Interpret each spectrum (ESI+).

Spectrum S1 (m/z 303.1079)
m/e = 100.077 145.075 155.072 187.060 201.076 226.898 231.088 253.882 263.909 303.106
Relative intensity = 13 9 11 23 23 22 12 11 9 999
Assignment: Best ion formula, uncertain: C12H16N4NaO4+. A better scan would help confirm this. Estimated probability 0.57. Elutes at 1.8 min.
Annotated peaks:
100.077 = C5H10NO+
187.060 = C7H8N4NaO+
201.076 = C8H10N4NaO+
231.088 = C11H11N4O2+ (CH5NaO2 lost)
303.106 = precursor

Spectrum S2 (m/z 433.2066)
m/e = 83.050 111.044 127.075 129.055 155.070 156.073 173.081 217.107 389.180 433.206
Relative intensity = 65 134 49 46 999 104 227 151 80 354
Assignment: Tentatively 1,4,7,14,17,20-hexaoxacyclohexacosane-8,13,21,26-tetrone, O=C1CCCCC(=O)OCCOCCOC(=O)CCCCC(=O)OCCOCCO1 (C20H32O10, [M+H]+). Likely class: Carboxylic acids and derivatives. Estimated probability 0.67. Elutes at 1.7 min.
Candidates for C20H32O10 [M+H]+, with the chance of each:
1,4,7,14,17,20-hexaoxacyclohexacosane-8,13,21,26-tetrone, O=C1CCCCC(=O)OCCOCCOC(=O)CCCCC(=O)OCCOCCO1: 67%
something else: 33%
Annotated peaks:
83.050 = C5H7O+
111.044 = C6H7O2+
127.075 = C7H11O2+
129.055 = C6H9O3+
173.081 = C8H13O4+
217.107 = C10H17O5+
389.180 = C18H29O9+ (C2H4O lost)
433.206 = precursor

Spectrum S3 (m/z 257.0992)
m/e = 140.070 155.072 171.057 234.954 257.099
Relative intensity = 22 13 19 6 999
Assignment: Composition C10H18NaO6+; not identified further. Another ion of the same compound would help confirm this. Elutes at 1.7 min.

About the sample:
Species: Homo sapiens
Instrument: Q Exactive
Preparation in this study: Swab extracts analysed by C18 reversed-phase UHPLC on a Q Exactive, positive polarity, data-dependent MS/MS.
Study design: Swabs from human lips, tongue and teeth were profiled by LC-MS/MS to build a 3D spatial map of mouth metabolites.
Material: mouth swab
Method: C18 RP-UHPLC, Q Exactive, positive mode
Study: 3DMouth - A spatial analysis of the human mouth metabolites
